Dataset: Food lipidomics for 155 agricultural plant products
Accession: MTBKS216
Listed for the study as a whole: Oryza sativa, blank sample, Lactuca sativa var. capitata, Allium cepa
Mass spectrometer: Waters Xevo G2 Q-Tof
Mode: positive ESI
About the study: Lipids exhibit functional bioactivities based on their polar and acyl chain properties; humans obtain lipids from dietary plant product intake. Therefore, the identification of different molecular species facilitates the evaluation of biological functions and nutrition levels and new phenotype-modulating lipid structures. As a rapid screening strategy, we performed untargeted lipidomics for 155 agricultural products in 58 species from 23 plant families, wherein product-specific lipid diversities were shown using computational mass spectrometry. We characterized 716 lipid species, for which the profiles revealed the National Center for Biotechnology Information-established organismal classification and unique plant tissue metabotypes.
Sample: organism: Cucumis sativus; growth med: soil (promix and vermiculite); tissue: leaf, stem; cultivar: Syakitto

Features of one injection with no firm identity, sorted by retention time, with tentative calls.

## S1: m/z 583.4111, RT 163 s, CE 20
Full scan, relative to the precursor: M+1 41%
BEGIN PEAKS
583.415: 100% <precursor>
492.341: 25%
491.346: 33%
425.307: 10% <C28H41O3+>
225.166: 10% <C17H21+>
223.155: 12%
223.140: 10%
221.155: 50% <C14H21O2+>
209.141: 14%
199.148: 12% <C15H19+>
175.153: 11%
171.118: 16% <C13H15+>
169.103: 12% <C13H13+>
165.090: 15% <C10H13O2+>
159.117: 20% <C12H15+>
157.103: 13% <C12H13+>
151.070: 16%
143.086: 14% <C11H11+>
131.088: 13%
121.103: 15% <C9H13+>
119.086: 22% <C9H11+>
107.087: 11% <C8H11+>
END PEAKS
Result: Ion C40H55O3+, likely [M+H-H2O]+ of C40H56O4; structure open. Class: Prenol lipids. This ion alone may not settle the call. (p = 0.80)

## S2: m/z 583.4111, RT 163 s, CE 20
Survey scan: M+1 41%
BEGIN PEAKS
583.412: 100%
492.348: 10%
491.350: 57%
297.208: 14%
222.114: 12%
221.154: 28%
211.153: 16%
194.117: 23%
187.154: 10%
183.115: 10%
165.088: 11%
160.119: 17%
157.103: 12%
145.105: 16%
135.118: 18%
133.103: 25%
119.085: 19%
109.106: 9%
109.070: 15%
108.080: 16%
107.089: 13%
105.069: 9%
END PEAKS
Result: Composition C40H55O3+; not identified further. This ion alone may not settle the call.

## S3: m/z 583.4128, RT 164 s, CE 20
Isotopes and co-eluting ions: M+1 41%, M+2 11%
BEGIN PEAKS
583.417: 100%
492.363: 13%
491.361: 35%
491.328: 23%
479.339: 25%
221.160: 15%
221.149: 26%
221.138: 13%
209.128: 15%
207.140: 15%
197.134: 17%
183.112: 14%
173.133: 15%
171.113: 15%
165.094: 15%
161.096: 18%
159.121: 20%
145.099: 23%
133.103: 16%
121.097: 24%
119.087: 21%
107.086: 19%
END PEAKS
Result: Ion formula probably C40H55O3+. Some main peaks are unassigned, so the spectrum may be mixed.

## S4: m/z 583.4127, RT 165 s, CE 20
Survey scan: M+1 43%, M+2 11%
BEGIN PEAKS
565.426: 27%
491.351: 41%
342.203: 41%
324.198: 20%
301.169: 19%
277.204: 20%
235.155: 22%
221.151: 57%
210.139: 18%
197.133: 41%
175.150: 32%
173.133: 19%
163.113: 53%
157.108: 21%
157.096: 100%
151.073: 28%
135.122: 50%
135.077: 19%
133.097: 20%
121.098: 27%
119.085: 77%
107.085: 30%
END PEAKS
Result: Composition C40H55O3+; not identified further. This ion alone may not settle the call.

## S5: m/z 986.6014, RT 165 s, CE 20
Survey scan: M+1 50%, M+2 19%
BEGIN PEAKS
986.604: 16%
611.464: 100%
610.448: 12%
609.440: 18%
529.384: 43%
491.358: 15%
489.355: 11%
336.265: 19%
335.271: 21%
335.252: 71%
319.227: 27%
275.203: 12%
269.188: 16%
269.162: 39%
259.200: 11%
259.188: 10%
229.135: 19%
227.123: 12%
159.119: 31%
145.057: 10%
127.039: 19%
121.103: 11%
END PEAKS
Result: By mass alone: 121.103 C9H13+.

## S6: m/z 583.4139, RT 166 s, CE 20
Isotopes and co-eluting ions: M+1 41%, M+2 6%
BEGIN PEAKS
492.363: 42%
491.337: 53%
319.215: 32%
315.174: 27% <C23H23O+>
259.202: 29%
221.152: 34% <C14H21O2+>
205.102: 27% <C16H13+>
203.139: 31%
187.156: 33%
185.134: 38% <C14H17+>
184.122: 35%
183.118: 46% <C14H15+>
173.132: 39% <C13H17+>
171.117: 27% <C13H15+>
165.091: 44% <C10H13O2+>
159.117: 51% <C12H15+>
158.072: 45%
157.102: 60% <C12H13+>
145.098: 32%
133.102: 65% <C10H13+>
121.101: 56% <C9H13+>
119.086: 100% <C9H11+>
END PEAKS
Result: Ion formula probably C40H55O3+. Class: Prenol lipids. (p = 0.86).
Possible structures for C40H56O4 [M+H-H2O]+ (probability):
- violaxanthin, CC(C=CC=C(C)C=CC12OC1(C)CC(O)CC2(C)C)=CC=CC=C(C)C=CC=C(C)C=CC12OC1(C)CC(O)CC2(C)C (0.11)
- 9'-cis-neoxanthin, CC(C=C=C1C(C)(C)CC(O)CC1(C)O)=CC=CC(C)=CC=CC=C(C)C=CC=C(C)C=CC12OC1(C)CC(O)CC2(C)C (0.10)
- none of these (0.79)

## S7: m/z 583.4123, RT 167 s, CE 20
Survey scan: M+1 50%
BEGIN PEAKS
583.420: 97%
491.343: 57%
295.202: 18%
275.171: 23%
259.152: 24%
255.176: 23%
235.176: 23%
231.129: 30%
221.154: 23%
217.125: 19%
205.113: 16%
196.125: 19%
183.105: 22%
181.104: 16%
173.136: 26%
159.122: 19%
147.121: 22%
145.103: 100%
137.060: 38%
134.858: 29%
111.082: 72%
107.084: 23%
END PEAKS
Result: Composition C40H55O3+; not identified further. This ion alone may not settle the call. Some main peaks are unassigned, so the spectrum may be mixed.

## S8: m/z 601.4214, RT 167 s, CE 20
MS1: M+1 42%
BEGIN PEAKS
601.419: 34% <precursor>
222.152: 24%
221.154: 100% <C14H21O2+>
203.140: 17%
197.133: 15% <C15H17+>
173.130: 13%
171.119: 27% <C13H15+>
165.091: 33% <C10H13O2+>
159.115: 30% <C12H15+>
157.104: 20%
147.120: 14%
145.102: 40% <C11H13+>
143.088: 20%
135.119: 13%
133.099: 18%
131.085: 18% <C10H11+>
123.083: 13%
121.102: 21% <C9H13+>
119.086: 30% <C9H11+>
109.101: 20% <C8H13+>
107.086: 24% <C8H11+>
105.071: 19% <C8H9+>
END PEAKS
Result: Ion formula probably C40H57O4+. Class: Prenol lipids. (p = 0.57)
